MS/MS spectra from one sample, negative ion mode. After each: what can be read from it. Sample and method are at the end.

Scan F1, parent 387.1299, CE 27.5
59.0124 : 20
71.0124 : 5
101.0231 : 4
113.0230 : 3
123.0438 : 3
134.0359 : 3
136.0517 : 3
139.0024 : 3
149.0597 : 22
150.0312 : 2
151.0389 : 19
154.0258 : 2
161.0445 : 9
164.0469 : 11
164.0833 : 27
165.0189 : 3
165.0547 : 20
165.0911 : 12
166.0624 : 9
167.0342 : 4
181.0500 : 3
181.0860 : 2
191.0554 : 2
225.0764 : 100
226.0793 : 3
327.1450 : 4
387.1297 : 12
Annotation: Precursor loses C6H10O5 to 225.0764. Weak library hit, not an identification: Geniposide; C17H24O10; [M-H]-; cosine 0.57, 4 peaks.

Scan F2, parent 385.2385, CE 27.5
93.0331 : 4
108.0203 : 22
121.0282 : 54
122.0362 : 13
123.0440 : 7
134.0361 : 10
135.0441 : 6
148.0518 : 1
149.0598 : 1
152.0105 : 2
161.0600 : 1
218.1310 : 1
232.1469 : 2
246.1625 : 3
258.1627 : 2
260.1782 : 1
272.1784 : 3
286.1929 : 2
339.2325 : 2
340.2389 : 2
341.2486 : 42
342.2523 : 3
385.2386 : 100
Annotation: C24H33O4-; most likely C24H34O4 as [M-H]-. No structure assigned.

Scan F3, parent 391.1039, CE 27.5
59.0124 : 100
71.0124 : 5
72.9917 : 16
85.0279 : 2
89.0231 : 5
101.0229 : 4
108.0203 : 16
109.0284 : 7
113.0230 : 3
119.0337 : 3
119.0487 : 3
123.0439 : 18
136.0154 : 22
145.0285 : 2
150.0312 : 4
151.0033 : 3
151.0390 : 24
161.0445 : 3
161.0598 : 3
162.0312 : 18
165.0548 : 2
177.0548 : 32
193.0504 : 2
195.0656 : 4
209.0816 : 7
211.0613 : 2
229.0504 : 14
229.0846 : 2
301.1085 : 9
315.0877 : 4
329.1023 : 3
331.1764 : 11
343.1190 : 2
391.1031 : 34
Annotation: Precursor loses C6H10O5 to 229.0504. Fragments with one fitting formula: 108.0203 C4H2N3O-.

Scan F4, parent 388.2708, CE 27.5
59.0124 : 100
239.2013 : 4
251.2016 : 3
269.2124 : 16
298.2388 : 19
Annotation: Tentative composition C20H38NO6-.

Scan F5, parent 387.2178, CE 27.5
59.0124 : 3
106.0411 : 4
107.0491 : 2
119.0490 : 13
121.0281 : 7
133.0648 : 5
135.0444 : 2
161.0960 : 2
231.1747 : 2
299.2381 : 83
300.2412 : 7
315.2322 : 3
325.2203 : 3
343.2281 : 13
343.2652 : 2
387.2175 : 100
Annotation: C23H31O5-; most likely C23H32O5 as [M-H]-. No structure assigned.
Peak formulas, by exact mass: 299.2381 C21H31O- loss of C2O4; 343.2281 C22H31O3- loss of CO2; 387.2175 C23H31O5- (precursor)

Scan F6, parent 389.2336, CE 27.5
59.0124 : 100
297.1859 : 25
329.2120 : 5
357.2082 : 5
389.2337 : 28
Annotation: C23H33O5-; most likely C23H34O5 as [M-H]-. No structure assigned.

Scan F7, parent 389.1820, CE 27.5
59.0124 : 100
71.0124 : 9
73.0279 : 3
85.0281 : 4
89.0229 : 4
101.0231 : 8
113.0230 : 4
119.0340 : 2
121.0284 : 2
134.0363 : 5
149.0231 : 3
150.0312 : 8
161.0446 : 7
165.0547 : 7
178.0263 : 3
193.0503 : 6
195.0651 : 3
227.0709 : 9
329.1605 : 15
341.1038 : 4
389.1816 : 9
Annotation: Precursor loses C2H4O2 to 329.1605. Fragments with one fitting formula: 150.0312 C6H4N3O2-.

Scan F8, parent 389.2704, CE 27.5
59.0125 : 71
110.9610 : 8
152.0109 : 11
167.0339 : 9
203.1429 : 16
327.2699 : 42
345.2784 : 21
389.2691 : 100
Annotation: Tentative composition C24H37O4-.

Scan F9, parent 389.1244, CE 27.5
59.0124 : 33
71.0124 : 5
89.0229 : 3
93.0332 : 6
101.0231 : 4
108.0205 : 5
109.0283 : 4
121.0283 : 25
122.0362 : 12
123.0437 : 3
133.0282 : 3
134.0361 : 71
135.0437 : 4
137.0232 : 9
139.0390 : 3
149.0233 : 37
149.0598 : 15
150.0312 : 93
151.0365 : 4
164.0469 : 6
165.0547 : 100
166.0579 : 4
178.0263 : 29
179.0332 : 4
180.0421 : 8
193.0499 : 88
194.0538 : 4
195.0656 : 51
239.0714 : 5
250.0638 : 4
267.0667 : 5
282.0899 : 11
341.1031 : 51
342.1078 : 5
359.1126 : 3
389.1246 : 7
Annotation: Fragments with one fitting formula: 150.0312 C6H4N3O2-, 122.0362 C5H4N3O-.

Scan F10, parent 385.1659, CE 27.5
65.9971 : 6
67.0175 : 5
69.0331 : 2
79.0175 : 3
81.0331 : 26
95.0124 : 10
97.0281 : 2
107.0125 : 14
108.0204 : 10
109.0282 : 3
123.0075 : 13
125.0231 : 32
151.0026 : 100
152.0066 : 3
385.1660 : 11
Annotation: C22H25O6-; most likely C22H26O6 as [M-H]-. No structure assigned.

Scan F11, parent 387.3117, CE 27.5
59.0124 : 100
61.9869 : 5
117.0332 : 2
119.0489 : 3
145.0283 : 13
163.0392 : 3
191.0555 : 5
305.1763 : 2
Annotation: Tentative composition C22H43O5-.

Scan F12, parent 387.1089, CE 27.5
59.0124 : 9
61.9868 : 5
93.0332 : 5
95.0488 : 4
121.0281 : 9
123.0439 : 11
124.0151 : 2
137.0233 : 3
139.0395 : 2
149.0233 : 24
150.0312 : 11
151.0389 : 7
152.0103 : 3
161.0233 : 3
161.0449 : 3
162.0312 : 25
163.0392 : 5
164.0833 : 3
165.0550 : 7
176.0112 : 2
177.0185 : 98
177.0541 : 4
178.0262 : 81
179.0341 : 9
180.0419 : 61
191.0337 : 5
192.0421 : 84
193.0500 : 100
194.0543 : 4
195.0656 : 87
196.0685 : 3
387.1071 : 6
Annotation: Ion formula C20H19O8-; adduct and structure open.

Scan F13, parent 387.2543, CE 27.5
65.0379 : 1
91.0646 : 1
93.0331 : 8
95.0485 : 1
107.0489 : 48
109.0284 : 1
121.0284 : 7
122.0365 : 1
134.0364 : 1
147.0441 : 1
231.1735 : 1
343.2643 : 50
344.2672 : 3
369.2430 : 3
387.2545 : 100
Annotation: Tentative composition C24H35O4-.

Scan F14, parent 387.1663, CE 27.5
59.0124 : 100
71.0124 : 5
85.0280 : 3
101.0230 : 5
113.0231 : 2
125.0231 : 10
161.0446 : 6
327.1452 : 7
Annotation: Tentative composition C18H27O9-. This spectrum alone may not be enough to confirm it.

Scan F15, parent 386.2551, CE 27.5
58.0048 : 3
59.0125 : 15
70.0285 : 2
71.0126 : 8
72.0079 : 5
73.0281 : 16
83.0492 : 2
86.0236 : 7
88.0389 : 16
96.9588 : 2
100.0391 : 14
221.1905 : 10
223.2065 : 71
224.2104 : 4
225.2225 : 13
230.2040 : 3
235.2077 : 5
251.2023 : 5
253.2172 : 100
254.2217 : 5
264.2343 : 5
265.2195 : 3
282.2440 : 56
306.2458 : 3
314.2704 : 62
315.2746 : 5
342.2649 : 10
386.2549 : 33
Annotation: Precursor loses CO2 to 342.2649. Candidate ion formulas, none certain: C20H36NO6- (score 0.83, explains 59%). If C20H36NO6-: fragment formulas: 342.2649 C19H36NO4-, 314.2704 C18H36NO3-, 282.2440 C17H32NO2-, 264.2343 C17H30NO-, 253.2172 C16H29O2-, 251.2023 C16H27O2-, 235.2077 C16H27O-, 225.2225 C15H29O-, 223.2065 C15H27O-, 221.1905 C15H25O-.

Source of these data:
Study organism: Ginkgo biloba
Mass spectrometer: Q Exactive
Study: Reference metabolome of Ginkgo biloba, several tissues, redundant spectra removed
